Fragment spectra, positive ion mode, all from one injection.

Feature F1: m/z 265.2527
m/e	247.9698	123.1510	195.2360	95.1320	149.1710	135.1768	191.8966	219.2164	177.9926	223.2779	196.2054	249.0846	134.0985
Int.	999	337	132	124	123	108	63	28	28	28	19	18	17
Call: Composition C18H33O+; not identified further. This scan alone may not settle the call. Much of the strong signal is not assigned to this ion. Elutes at 24.5 min.

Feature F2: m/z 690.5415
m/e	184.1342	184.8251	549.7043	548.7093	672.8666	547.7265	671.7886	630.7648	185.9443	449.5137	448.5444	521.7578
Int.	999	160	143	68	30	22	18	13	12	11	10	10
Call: Ranked ion formulas (unconfirmed): C38H77NO7P+ (33% of fragment height). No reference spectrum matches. Elutes at 52.4 min.

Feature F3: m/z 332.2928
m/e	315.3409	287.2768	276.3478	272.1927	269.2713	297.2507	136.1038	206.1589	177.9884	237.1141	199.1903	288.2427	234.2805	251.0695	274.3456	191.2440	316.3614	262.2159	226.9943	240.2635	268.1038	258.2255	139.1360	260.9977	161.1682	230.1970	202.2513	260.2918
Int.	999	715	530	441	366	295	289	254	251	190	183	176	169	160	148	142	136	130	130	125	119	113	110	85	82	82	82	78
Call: Tentative composition C20H39NNaO+. This ion alone may not settle the call. Elutes at 33.1 min.

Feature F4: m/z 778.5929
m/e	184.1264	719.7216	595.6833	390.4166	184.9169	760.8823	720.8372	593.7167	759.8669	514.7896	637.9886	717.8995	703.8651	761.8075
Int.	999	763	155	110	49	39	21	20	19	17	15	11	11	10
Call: Tentative composition C42H85NO9P+. This scan alone may not settle the call. Much of the strong signal is not assigned to this ion. Elutes at 51.7 min.

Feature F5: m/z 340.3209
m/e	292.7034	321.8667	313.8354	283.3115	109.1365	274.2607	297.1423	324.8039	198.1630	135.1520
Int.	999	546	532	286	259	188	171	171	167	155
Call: Tentative composition C21H42NO2+. Much of the strong signal is not assigned to this ion. Elutes at 37.0 min.

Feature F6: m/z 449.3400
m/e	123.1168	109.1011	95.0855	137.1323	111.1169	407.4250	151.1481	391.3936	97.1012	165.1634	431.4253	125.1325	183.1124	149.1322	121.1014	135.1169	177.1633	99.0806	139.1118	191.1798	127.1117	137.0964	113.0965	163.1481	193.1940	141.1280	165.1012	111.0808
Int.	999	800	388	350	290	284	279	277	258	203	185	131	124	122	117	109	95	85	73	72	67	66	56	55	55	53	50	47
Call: By mass alone: 165.1634 C12H21+, 163.1481 C12H19+, 151.1481 C11H19+, 149.1322 C11H17+, 141.1280 C9H17O+, 137.1323 C10H17+, 135.1169 C10H15+, 125.1325 C9H17+, 123.1168 C9H15+, 121.1014 C9H13+, 111.1169 C8H15+, 109.1011 C8H13+, 97.1012 C7H13+, 95.0855 C7H11+. Ranked ion formulas (unconfirmed): C31H45O2+ (81% of fragment height). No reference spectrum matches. Elutes at 46.4 min.

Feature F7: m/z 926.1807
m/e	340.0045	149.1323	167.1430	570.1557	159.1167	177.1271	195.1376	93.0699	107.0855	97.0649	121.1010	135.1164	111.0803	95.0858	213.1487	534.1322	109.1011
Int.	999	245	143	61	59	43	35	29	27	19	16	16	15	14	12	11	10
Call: By mass alone: 159.1167 C12H15+, 149.1323 C11H17+. No confident formula. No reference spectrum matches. Elutes at 26.7 min.

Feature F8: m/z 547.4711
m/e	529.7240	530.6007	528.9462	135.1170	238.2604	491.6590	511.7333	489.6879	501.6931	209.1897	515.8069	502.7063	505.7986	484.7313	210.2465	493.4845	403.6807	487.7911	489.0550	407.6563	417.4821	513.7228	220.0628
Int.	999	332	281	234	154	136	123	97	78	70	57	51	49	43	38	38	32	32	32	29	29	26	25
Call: Tentative composition C35H63O4+. Elutes at 50.2 min.

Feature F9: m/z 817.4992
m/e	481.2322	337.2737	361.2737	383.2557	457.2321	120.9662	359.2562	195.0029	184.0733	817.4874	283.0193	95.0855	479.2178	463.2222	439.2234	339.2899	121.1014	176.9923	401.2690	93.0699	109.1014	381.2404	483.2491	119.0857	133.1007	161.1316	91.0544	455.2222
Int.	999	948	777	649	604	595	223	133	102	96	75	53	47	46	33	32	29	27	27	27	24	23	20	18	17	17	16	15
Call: Tentative composition C44H75NaO10P+. Elutes at 42.1 min.
Peaks:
  195.0029: C3H9NaO6P+
  184.0733: C9H12O4+•
  95.0855: C7H11+

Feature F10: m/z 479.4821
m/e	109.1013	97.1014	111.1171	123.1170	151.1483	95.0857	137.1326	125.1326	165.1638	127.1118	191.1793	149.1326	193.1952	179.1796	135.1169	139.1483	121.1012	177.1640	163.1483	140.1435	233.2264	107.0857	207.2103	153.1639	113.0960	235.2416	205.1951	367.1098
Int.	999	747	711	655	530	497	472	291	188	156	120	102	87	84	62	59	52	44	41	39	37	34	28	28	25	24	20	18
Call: Ranked ion formulas (unconfirmed): C32H63O2+ (98% of fragment height). Assuming C32H63O2+: main product ions: 193.1952 C14H25+, 191.1793 C14H23+, 179.1796 C13H23+, 177.1640 C13H21+, 165.1638 C12H21+, 163.1483 C12H19+, 151.1483 C11H19+, 149.1326 C11H17+, 139.1483 C10H19+, 137.1326 C10H17+, 135.1169 C10H15+, 127.1118 C8H15O+, 125.1326 C9H17+, 123.1170 C9H15+, 121.1012 C9H13+, 111.1171 C8H15+, 109.1013 C8H13+, 97.1014 C7H13+, 95.0857 C7H11+. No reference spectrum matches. Elutes at 48.7 min.

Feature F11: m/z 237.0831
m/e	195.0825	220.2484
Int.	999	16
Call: Likely calcium adduct ion: CaC8H21O3S+. This scan alone may not settle the call. (p = 0.91). Elutes at 33.2 min.

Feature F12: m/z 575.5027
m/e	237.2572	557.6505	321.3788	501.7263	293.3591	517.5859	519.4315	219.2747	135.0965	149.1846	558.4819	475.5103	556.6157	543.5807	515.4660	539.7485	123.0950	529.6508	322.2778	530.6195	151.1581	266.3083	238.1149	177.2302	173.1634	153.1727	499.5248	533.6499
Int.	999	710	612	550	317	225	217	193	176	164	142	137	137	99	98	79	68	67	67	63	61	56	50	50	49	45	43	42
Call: Tentative composition C37H67O4+. Elutes at 45.6 min.

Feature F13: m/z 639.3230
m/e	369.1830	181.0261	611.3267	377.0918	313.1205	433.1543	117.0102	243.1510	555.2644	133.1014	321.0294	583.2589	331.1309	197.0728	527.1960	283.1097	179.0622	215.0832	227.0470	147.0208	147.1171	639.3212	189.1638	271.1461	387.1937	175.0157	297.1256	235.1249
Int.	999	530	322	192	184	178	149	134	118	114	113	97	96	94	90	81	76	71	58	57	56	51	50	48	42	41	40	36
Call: Mass differences fit CO to 611.3267. By mass alone: 147.1171 C11H15+, 133.1014 C10H13+. No confident formula. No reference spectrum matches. Elutes at 23.2 min.

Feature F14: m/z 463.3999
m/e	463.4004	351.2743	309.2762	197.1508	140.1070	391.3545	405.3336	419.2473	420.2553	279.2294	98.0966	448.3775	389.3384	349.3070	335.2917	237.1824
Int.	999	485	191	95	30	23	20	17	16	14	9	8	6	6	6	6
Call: Ranked ion formulas (unconfirmed): C27H51N4O2+ (91% of fragment height). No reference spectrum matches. Elutes at 22.8 min.

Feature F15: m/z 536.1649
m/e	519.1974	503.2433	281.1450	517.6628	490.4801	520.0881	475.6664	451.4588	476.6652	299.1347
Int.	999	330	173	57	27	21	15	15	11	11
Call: Likely siloxane background ion. This scan alone may not settle the call. (p = 0.93). Elutes at 39.3 min.

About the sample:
Sample origin: Homo sapiens
Mass spectrometer: LTQ Orbitrap Velos
Run details: treatment: mock infection; time: 24 h; method: lipidomics LC-MS/MS positive mode, HSS T3 column, LTQ Orbitrap Velos; material: primary human airway epithelial cells
Data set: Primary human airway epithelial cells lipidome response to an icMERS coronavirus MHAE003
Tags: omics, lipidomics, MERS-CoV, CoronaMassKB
